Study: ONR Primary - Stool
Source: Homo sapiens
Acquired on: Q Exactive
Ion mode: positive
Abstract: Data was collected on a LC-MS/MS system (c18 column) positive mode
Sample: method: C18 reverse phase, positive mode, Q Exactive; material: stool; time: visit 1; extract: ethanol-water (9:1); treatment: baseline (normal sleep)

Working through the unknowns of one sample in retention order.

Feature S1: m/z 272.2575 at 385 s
mass=57.070 | intensity=3,
mass=62.060 | intensity=4 | annotation=C2H8NO+,
mass=71.086 | intensity=2,
mass=87.044 | intensity=9 | annotation=C4H7O2+,
mass=212.237 | intensity=15 | annotation=C14H30N+ (C2H4O2 lost),
mass=230.248 | intensity=100 | annotation=C14H32NO+ (C2H2O lost),
mass=231.251 | intensity=8,
mass=254.247 | intensity=13 | annotation=C16H32NO+ (H2O lost),
mass=272.258 | intensity=29 | annotation=precursor
Which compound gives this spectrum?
Tentatively N-dodecyl-N-(2-hydroxyethyl)acetamide, CCCCCCCCCCCCN(CCO)C(C)=O or a related isomer (C16H33NO2, [M+H]+). Confidence 0.70.
Candidates for C16H33NO2 [M+H]+, with the chance of each: N-dodecyl-N-(2-hydroxyethyl)acetamide, CCCCCCCCCCCCN(CCO)C(C)=O: 0.70; none of these: 0.30

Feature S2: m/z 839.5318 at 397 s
mass=57.070 | intensity=8 | annotation=C4H9+,
mass=73.029 | intensity=5 | annotation=C3H5O2+,
mass=87.044 | intensity=23 | annotation=C4H7O2+,
mass=89.060 | intensity=100 | annotation=C4H9O2+,
mass=90.063 | intensity=10,
mass=91.064 | intensity=5,
mass=120.864 | intensity=5,
mass=133.086 | intensity=35,
mass=177.112 | intensity=6 | annotation=C8H17O4+,
mass=227.201 | intensity=91 | annotation=C14H27O2+,
mass=227.223 | intensity=8,
mass=228.204 | intensity=93,
mass=229.207 | intensity=57,
mass=230.210 | intensity=25,
mass=525.560 | intensity=5 | annotation=C35H73O2+,
mass=621.578 | intensity=6,
mass=639.347 | intensity=6,
mass=839.536 | intensity=67 | annotation=precursor
What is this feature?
Tentatively CCCCCCCCCCCC(=O)OCCOCCOCCOCCOCCOCCOCCOCCOCCOCCOCCOCCOCCOCCO or a related isomer (C40H80O16, [M+Na]+). Confidence 0.59.
Candidates for C40H80O16 [M+Na]+, with the chance of each: CCCCCCCCCCCC(=O)OCCOCCOCCOCCOCCOCCOCCOCCOCCOCCOCCOCCOCCOCCO: 0.59; none of these: 0.41

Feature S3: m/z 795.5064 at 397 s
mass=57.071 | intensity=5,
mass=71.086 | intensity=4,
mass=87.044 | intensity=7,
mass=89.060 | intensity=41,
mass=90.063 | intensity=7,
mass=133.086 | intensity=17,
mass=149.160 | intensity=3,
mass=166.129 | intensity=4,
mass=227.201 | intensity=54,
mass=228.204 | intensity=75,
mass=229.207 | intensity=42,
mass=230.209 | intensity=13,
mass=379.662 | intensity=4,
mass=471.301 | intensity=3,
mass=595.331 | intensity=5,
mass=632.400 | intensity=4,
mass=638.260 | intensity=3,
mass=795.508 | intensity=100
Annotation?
Ion formula C38H76NaO15+; adduct and structure open. This ion alone may not settle the call.
